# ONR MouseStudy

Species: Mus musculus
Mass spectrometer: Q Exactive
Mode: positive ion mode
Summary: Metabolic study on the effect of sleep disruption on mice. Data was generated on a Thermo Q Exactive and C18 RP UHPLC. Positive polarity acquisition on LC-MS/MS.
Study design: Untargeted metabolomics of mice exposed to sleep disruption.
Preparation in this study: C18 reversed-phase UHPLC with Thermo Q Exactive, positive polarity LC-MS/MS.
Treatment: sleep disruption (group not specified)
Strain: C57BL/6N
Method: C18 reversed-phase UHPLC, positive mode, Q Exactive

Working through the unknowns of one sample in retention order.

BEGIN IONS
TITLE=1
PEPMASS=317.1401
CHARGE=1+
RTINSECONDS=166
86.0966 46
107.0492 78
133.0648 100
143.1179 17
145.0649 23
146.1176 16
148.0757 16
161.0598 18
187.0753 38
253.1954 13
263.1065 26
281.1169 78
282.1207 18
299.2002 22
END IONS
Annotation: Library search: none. Formula: undetermined. By mass alone: 86.0966 C5H12N+. Possible markers: 86.0966 (leucine or isoleucine immonium).

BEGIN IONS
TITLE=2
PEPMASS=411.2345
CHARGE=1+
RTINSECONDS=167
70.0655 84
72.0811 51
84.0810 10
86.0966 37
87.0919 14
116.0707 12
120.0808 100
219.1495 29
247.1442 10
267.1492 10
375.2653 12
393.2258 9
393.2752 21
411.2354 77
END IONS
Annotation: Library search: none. Tentative formulas, best first: C18H31N6O5+ (81% of fragment height). By mass alone: 120.0808 C8H10N+, 116.0707 C5H10NO2+, 87.0919 C4H11N2+, 86.0966 C5H12N+, 84.0810 C5H10N+, 72.0811 C4H10N+, 70.0655 C4H8N+. Possible markers: 120.0808 (phenylalanine immonium), 86.0966 (leucine or isoleucine immonium), 70.0655 (proline immonium).

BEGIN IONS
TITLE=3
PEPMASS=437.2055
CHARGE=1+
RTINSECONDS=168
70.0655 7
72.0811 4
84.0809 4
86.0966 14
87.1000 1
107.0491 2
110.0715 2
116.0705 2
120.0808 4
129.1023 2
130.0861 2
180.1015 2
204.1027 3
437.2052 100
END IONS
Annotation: C23H30N2NaO5+; most likely C23H30N2O5 as [M+Na]+. No structure assigned. Likely class: Phenols. Another ion of the same compound would help confirm this. (p = 0.82).
Assigned peaks: 437.2052: C23H30N2NaO5+ (precursor) | 204.1027: C12H14NO2+ | 180.1015: C10H14NO2+ | 130.0861: C6H12NO2+ | 129.1023: C6H13N2O+ | 120.0808: C8H10N+ | 116.0705: C5H10NO2+ | 107.0491: C7H7O+ | 86.0966: C5H12N+ | 84.0809: C5H10N+ | 72.0811: C4H10N+ | 70.0655: C4H8N+

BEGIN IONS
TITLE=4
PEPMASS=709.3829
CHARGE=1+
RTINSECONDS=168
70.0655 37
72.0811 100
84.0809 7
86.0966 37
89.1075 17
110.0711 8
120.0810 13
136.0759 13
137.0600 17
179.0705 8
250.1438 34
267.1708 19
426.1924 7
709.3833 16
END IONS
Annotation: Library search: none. Formula: undetermined. By mass alone: 120.0810 C8H10N+, 110.0711 C5H8N3+, 89.1075 C4H13N2+, 86.0966 C5H12N+, 84.0809 C5H10N+, 72.0811 C4H10N+, 70.0655 C4H8N+. Possible markers: 86.0966 (leucine or isoleucine immonium), 70.0655 (proline immonium).

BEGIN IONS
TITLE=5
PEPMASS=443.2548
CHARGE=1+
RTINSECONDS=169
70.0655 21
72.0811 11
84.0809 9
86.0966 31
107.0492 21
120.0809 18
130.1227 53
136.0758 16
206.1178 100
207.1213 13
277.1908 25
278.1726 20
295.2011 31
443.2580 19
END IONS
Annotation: C25H35N2O5+; most likely C25H34N2O5 as [M+H]+. No structure assigned. This scan alone may not settle the call. (p = 0.74).
Assigned peaks: 443.2580: C25H35N2O5+ (precursor) | 295.2011: C16H27N2O3+ loss of C9H8O2 | 277.1908: C16H25N2O2+ loss of C9H10O3 | 206.1178: C12H16NO2+ | 136.0758: C8H10NO+ | 130.1227: C7H16NO+ | 120.0809: C8H10N+ | 107.0492: C7H7O+ | 86.0966: C5H12N+ | 84.0809: C5H10N+ | 72.0811: C4H10N+ | 70.0655: C4H8N+
Possible structures for C25H34N2O5 [M+H]+ (probability): 0.13 O=C(CCc1ccc(O)cc1)NCCCN(CCCCO)C(=O)CCc1ccc(O)cc1 (in silico) | 0.87 not listed

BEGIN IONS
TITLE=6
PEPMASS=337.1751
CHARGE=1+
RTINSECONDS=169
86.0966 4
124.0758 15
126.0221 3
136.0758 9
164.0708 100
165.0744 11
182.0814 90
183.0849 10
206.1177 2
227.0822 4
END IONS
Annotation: Tentative composition C17H25N2O5+. Another ion of the same compound would help confirm this. (p = 0.51).
Assigned peaks: 182.0814: C9H12NO3+ loss of C8H13NO2 | 164.0708: C9H10NO2+ loss of C8H15NO3 | 136.0758: C8H10NO+ | 124.0758: C7H10NO+

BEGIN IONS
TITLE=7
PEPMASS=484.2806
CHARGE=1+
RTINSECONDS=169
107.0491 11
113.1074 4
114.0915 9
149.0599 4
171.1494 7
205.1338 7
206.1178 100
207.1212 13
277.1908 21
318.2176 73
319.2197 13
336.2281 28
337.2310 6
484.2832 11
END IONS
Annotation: [M+H]+ of C27H37N3O5; best candidate, uncertain: CC(=O)NCCCCN(CCCNC(=O)CCc1ccc(O)cc1)C(=O)CCc1ccc(O)cc1. (p = 0.66).
Assigned peaks: 484.2832: C27H38N3O5+ (precursor) | 336.2281: C18H30N3O3+ loss of C9H8O2 | 318.2176: C18H28N3O2+ loss of C9H10O3 | 277.1908: C16H25N2O2+ | 206.1178: C12H16NO2+ | 205.1338: C12H17N2O+ | 171.1494: C9H19N2O+ | 149.0599: C9H9O2+ | 114.0915: C6H12NO+ | 113.1074: C6H13N2+ | 107.0491: C7H7O+
Possible structures for C27H37N3O5 [M+H]+ (probability): 0.66 CC(=O)NCCCCN(CCCNC(=O)CCc1ccc(O)cc1)C(=O)CCc1ccc(O)cc1 | 0.34 not listed

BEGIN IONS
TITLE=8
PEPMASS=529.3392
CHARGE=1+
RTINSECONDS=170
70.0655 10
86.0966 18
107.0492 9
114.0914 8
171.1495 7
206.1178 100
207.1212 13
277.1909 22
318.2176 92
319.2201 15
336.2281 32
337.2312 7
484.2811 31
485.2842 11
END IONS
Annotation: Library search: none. Formula: undetermined. Neutral losses: C2H7N to 484.2811. By mass alone: 86.0966 C5H12N+, 70.0655 C4H8N+. Possible markers: 86.0966 (leucine or isoleucine immonium).

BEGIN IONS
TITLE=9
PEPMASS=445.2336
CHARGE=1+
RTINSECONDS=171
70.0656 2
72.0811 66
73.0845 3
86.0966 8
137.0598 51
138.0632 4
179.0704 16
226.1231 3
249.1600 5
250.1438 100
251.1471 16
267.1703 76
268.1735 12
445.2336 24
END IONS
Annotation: [M+H]+ of C24H32N2O6; best candidate, uncertain: JBIR-94, COc1cc(CCC(=O)NCCCCNC(=O)CCc2ccc(O)c(OC)c2)ccc1O. Likely class: Phenols. (p = 0.70).
Assigned peaks: 445.2336: C24H33N2O6+ (precursor) | 267.1703: C14H23N2O3+ loss of C10H10O3 | 250.1438: C14H20NO3+ loss of C10H13NO3 | 249.1600: C14H21N2O2+ loss of C10H12O4 | 179.0704: C10H11O3+ | 137.0598: C8H9O2+ | 86.0966: C5H12N+ | 72.0811: C4H10N+
Possible structures for C24H32N2O6 [M+H]+ (probability): 0.70 JBIR-94, COc1cc(CCC(=O)NCCCCNC(=O)CCc2ccc(O)c(OC)c2)ccc1O | 0.30 not listed

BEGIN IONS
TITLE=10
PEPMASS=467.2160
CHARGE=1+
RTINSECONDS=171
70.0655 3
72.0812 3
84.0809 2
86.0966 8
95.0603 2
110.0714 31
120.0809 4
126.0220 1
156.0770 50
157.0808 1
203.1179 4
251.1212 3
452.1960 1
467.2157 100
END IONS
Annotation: Tentative composition C24H32N2NaO6+. Another ion of the same compound would help confirm this.

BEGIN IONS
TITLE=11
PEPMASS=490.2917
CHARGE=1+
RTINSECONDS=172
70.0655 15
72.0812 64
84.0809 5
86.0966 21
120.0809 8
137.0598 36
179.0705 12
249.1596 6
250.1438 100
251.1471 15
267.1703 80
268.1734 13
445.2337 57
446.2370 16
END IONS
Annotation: Tentative composition C26H40N3O6+. (p = 0.55).
Assigned peaks: 445.2337: C24H33N2O6+ loss of C2H7N | 267.1703: C14H23N2O3+ | 250.1438: C14H20NO3+ | 249.1596: C14H21N2O2+ | 179.0705: C10H11O3+ | 137.0598: C8H9O2+ | 120.0809: C8H10N+ | 86.0966: C5H12N+ | 84.0809: C5H10N+ | 72.0812: C4H10N+ | 70.0655: C4H8N+

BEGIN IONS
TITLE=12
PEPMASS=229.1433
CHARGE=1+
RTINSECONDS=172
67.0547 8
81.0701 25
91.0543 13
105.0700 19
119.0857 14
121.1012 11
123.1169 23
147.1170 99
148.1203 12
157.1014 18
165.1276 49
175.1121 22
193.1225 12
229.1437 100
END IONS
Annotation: Likely the lipid FA 12:2;O2 (C12H20O4, [M+H]+). (p = 0.77).
Assigned peaks: 229.1437: C12H21O4+ (precursor) | 193.1225: C12H17O2+ loss of 2 H2O | 175.1121: C12H15O+ loss of 3 H2O | 165.1276: C11H17O+ loss of CH2O2 + H2O | 157.1014: C12H13+ loss of H8O4 | 147.1170: C11H15+ loss of CH6O4 | 123.1169: C9H15+ loss of C3H6O4 | 121.1012: C9H13+ loss of C3H8O4 | 119.0857: C9H11+ loss of C3H10O4 | 105.0700: C8H9+ loss of C4H12O4 | 91.0543: C7H7+ loss of C5H14O4 | 81.0701: C6H9+ loss of C6H12O4 | 67.0547: C5H7+ loss of C7H14O4

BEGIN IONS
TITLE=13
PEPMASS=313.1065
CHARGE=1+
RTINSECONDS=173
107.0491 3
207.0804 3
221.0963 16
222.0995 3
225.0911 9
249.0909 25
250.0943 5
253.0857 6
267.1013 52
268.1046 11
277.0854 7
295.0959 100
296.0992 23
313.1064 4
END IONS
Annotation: C18H17O5+; most likely C18H16O5 as [M+H]+. No structure assigned. (p = 0.89).
Assigned peaks: 313.1064: C18H17O5+ (precursor) | 295.0959: C18H15O4+ loss of H2O | 277.0854: C18H13O3+ loss of 2 H2O | 267.1013: C17H15O3+ loss of CH2O2 | 253.0857: C16H13O3+ loss of C2H4O2 | 249.0909: C17H13O2+ loss of CH2O2 + H2O | 225.0911: C15H13O2+ loss of C3H4O3 | 221.0963: C16H13O+ loss of C2H4O4

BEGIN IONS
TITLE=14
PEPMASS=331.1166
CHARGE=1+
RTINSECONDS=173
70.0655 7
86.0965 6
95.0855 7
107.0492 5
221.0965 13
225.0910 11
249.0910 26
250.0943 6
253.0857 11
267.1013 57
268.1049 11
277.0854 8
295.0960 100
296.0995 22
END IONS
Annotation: Tentative composition C18H19O6+. Another ion of the same compound would help confirm this. (p = 0.59).
Assigned peaks: 295.0960: C18H15O4+ loss of 2 H2O | 277.0854: C18H13O3+ loss of 3 H2O | 267.1013: C17H15O3+ loss of CH2O2 + H2O | 253.0857: C16H13O3+ loss of C2H6O3 | 249.0910: C17H13O2+ loss of CH6O4 | 225.0910: C15H13O2+ loss of C3H6O4 | 221.0965: C16H13O+ loss of C2H6O5 | 107.0492: C7H7O+ | 95.0855: C7H11+

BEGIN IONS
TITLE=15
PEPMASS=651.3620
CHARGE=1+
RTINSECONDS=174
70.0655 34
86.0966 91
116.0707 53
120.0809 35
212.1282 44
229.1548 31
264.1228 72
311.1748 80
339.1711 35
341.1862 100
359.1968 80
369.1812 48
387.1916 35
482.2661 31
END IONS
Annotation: Tentative composition C32H51N4O10+. (p = 0.64).
Assigned peaks: 482.2661: C29H38O6+• | 387.1916: C21H27N2O5+ | 369.1812: C21H25N2O4+ | 359.1968: C20H27N2O4+ | 341.1862: C20H25N2O3+ | 339.1711: C20H23N2O3+ | 311.1748: C19H23N2O2+ | 264.1228: C14H18NO4+ | 229.1548: C11H21N2O3+ | 212.1282: C11H18NO3+ | 120.0809: C8H10N+ | 116.0707: C5H10NO2+ | 86.0966: C5H12N+ | 70.0655: C4H8N+

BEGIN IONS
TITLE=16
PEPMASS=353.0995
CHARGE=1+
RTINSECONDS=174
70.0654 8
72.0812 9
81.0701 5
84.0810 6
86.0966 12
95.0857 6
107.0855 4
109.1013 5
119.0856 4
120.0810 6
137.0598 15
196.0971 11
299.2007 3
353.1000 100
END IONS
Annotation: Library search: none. Formula: undetermined. By mass alone: 120.0810 C8H10N+, 119.0856 C9H11+, 109.1013 C8H13+, 107.0855 C8H11+, 95.0857 C7H11+, 86.0966 C5H12N+, 84.0810 C5H10N+, 81.0701 C6H9+, 72.0812 C4H10N+, 70.0654 C4H8N+. Possible markers: 120.0810 (phenylalanine immonium), 86.0966 (leucine or isoleucine immonium), 84.0810 (lysine or pipecolate immonium).

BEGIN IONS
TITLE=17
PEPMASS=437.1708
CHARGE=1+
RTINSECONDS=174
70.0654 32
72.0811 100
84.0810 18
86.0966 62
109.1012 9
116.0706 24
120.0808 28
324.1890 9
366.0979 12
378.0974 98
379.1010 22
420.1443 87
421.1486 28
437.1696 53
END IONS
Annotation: Tentative composition C24H25N2O6+. (p = 0.82).
Assigned peaks: 437.1696: C24H25N2O6+ (precursor) | 420.1443: C24H22NO6+ loss of NH3 | 378.0974: C21H16NO6+ loss of C3H9N | 366.0979: C20H16NO6+ loss of C4H9N | 120.0808: C8H10N+ | 116.0706: C5H10NO2+ | 109.1012: C8H13+ | 86.0966: C5H12N+ | 84.0810: C5H10N+ | 72.0811: C4H10N+ | 70.0654: C4H8N+

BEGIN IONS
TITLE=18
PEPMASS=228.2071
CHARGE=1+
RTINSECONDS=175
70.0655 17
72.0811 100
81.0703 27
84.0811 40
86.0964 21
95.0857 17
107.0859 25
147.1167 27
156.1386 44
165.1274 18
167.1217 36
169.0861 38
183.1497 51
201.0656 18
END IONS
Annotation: Composition C12H26N3O+; not identified further. This scan alone may not settle the call. (p = 0.93).
Assigned peaks: 183.1497: C10H19N2O+ loss of C2H7N | 156.1386: C9H18NO+ loss of C3H8N2 | 107.0859: C8H11+ loss of C4H15N3O | 95.0857: C7H11+ loss of C5H15N3O | 86.0964: C5H12N+ loss of C7H14N2O | 84.0811: C5H10N+ loss of C7H16N2O | 81.0703: C6H9+ loss of C6H17N3O | 72.0811: C4H10N+ loss of C8H16N2O | 70.0655: C4H8N+ loss of C8H18N2O

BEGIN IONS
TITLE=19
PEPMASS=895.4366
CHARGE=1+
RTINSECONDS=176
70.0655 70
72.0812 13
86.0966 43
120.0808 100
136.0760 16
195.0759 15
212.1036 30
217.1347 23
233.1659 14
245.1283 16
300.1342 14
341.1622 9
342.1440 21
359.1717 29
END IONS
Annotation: C42H59N10O12+; most likely C42H58N10O12 as [M+H]+. No structure assigned. (p = 0.79).
Assigned peaks: 300.1342: C16H18N3O3+ | 245.1283: C14H17N2O2+ | 233.1659: C14H21N2O+ | 217.1347: C13H17N2O+ | 212.1036: C9H14N3O3+ | 195.0759: C9H11N2O3+ | 136.0760: C8H10NO+ | 120.0808: C8H10N+ | 86.0966: C5H12N+ | 72.0812: C4H10N+ | 70.0655: C4H8N+

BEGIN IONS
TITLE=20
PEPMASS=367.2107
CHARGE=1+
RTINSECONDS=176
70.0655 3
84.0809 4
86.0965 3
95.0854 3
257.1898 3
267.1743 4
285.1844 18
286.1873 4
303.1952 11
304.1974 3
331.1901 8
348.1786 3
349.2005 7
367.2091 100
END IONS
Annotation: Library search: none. Tentative formulas, best first: C21H27N4O2+ (87% of fragment height). Neutral losses: H2O to 349.2005, 2 H2O to 331.1901, CH2O2 + H2O to 303.1952. By mass alone: 95.0854 C7H11+, 86.0965 C5H12N+, 84.0809 C5H10N+, 70.0655 C4H8N+. Possible markers: 86.0965 (leucine or isoleucine immonium), 84.0809 (lysine or pipecolate immonium), 70.0655 (proline immonium).

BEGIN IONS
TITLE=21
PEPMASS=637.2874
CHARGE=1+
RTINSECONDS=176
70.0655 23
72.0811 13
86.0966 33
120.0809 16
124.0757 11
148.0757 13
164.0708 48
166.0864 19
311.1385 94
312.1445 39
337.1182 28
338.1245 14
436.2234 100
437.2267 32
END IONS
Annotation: C33H41N4O9+; most likely C33H40N4O9 as [M+H]+. No structure assigned. (p = 0.77).
Assigned peaks: 436.2234: C25H30N3O4+ | 337.1182: C19H17N2O4+ | 311.1385: C18H19N2O3+ | 166.0864: C9H12NO2+ | 164.0708: C9H10NO2+ | 148.0757: C9H10NO+ | 124.0757: C7H10NO+ | 120.0809: C8H10N+ | 86.0966: C5H12N+ | 72.0811: C4H10N+ | 70.0655: C4H8N+

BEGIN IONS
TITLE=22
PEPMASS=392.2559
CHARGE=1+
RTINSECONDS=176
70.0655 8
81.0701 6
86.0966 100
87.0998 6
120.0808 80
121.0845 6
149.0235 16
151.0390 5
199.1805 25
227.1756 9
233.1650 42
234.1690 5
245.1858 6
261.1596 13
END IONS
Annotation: Tentatively Leu-Phe-Ile, CCC(C)C(NC(=O)C(Cc1ccccc1)NC(=O)C(N)CC(C)C)C(=O)O or a related isomer (C21H33N3O4, [M+H]+). (p = 0.53).
Assigned peaks: 261.1596: C15H21N2O2+ loss of C6H13NO2 | 245.1858: C12H25N2O3+ loss of C9H9NO | 233.1650: C14H21N2O+ loss of C7H13NO3 | 227.1756: C12H23N2O2+ loss of C9H11NO2 | 199.1805: C11H23N2O+ loss of C10H11NO3 | 151.0390: C8H7O3+ | 149.0235: C8H5O3+ | 120.0808: C8H10N+ | 86.0966: C5H12N+ | 81.0701: C6H9+ | 70.0655: C4H8N+
Possible structures for C21H33N3O4 [M+H]+ (probability): 0.09 Ile-Phe-Ile, CCC(C)C(N)C(=O)NC(Cc1ccccc1)C(=O)NC(C(=O)O)C(C)CC | 0.07 Leu-Phe-Ile, CCC(C)C(NC(=O)C(Cc1ccccc1)NC(=O)C(N)CC(C)C)C(=O)O | 0.05 Leu-Phe-Leu, CC(C)CC(N)C(=O)NC(Cc1ccccc1)C(=O)NC(CC(C)C)C(=O)O | 0.03 Ile-Phe-Leu, CCC(C)C(N)C(=O)NC(Cc1ccccc1)C(=O)NC(CC(C)C)C(=O)O | 0.76 not listed

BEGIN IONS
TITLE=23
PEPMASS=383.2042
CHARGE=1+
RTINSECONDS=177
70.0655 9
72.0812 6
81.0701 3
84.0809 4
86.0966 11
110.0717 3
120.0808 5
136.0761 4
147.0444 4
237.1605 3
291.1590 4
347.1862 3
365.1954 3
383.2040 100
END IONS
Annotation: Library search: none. Formula: undetermined. Neutral losses: H2O to 365.1954. By mass alone: 136.0761 C8H10NO+, 120.0808 C8H10N+, 86.0966 C5H12N+, 84.0809 C5H10N+, 81.0701 C6H9+, 72.0812 C4H10N+, 70.0655 C4H8N+. Possible markers: 136.0761 (tyrosine immonium), 120.0808 (phenylalanine immonium), 86.0966 (leucine or isoleucine immonium).

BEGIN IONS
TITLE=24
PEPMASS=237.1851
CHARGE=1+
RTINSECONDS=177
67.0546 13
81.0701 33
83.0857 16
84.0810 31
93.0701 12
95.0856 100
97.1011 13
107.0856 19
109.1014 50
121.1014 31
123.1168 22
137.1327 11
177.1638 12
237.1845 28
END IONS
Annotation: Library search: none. Formula: undetermined. Neutral losses: C2H4O2 to 177.1638. By mass alone: 137.1327 C10H17+, 123.1168 C9H15+, 121.1014 C9H13+, 109.1014 C8H13+, 107.0856 C8H11+, 97.1011 C7H13+, 95.0856 C7H11+, 93.0701 C7H9+, 83.0857 C6H11+, 81.0701 C6H9+, 67.0546 C5H7+.

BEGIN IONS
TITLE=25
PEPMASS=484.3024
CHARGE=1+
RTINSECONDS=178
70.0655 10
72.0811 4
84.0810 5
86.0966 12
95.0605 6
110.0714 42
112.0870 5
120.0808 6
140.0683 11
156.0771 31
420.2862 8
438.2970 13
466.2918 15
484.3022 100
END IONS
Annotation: C24H42N3O7+; most likely C24H41N3O7 as [M+H]+. No structure assigned. Likely class: Carboxylic acids and derivatives. This scan alone may not settle the call. (p = 0.77).
Assigned peaks: 484.3022: C24H42N3O7+ (precursor) | 466.2918: C24H40N3O6+ loss of H2O | 438.2970: C23H40N3O5+ loss of CH2O2 | 420.2862: C23H38N3O4+ loss of CH2O2 + H2O | 156.0771: C6H10N3O2+ | 120.0808: C8H10N+ | 112.0870: C5H10N3+ | 110.0714: C5H8N3+ | 95.0605: C5H7N2+ | 86.0966: C5H12N+ | 84.0810: C5H10N+ | 72.0811: C4H10N+ | 70.0655: C4H8N+

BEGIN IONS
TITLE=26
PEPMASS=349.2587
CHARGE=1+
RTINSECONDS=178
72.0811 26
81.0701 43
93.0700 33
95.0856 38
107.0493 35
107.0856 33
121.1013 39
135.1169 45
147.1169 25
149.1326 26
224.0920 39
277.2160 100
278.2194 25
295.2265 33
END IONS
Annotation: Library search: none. Formula: undetermined. Neutral losses: 3 H2O to 295.2265. By mass alone: 149.1326 C11H17+, 147.1169 C11H15+, 135.1169 C10H15+, 121.1013 C9H13+, 107.0856 C8H11+, 95.0856 C7H11+, 93.0700 C7H9+, 81.0701 C6H9+, 72.0811 C4H10N+.

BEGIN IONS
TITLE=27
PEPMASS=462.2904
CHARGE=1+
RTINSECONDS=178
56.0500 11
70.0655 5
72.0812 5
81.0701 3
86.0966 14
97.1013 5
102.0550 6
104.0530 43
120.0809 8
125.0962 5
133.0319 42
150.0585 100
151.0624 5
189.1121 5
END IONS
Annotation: Tentative composition C23H44NO6S+. (p = 0.72).
Assigned peaks: 189.1121: C9H17O4+ | 150.0585: C5H12NO2S+ | 133.0319: C5H9O2S+ | 125.0962: C8H13O+ | 120.0809: C8H10N+ | 104.0530: C4H10NS+ | 102.0550: C4H8NO2+ | 97.1013: C7H13+ | 86.0966: C5H12N+ | 72.0812: C4H10N+ | 70.0655: C4H8N+ | 56.0500: C3H6N+

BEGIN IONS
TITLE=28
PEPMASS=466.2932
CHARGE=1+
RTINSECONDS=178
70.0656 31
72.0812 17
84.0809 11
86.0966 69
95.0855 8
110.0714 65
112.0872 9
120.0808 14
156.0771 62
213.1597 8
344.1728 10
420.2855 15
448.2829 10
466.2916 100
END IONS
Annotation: Tentative composition C24H40N3O6+. (p = 0.53).
Assigned peaks: 466.2916: C24H40N3O6+ (precursor) | 448.2829: C24H38N3O5+ loss of H2O | 420.2855: C23H38N3O4+ loss of CH2O2 | 213.1597: C11H21N2O2+ | 156.0771: C6H10N3O2+ | 120.0808: C8H10N+ | 112.0872: C5H10N3+ | 110.0714: C5H8N3+ | 95.0855: C7H11+ | 86.0966: C5H12N+ | 84.0809: C5H10N+ | 72.0812: C4H10N+ | 70.0656: C4H8N+

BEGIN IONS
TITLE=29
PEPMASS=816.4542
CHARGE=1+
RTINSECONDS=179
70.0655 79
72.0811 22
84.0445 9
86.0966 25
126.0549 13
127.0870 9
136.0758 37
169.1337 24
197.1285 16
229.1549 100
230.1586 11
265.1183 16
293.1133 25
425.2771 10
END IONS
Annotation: C40H62N7O11+; most likely C40H61N7O11 as [M+H]+. No structure assigned. This scan alone may not settle the call. (p = 0.70).
Assigned peaks: 229.1549: C11H21N2O3+ | 197.1285: C10H17N2O2+ | 169.1337: C9H17N2O+ | 136.0758: C8H10NO+ | 127.0870: C6H11N2O+ | 126.0549: C6H8NO2+ | 86.0966: C5H12N+ | 84.0445: C4H6NO+ | 72.0811: C4H10N+ | 70.0655: C4H8N+
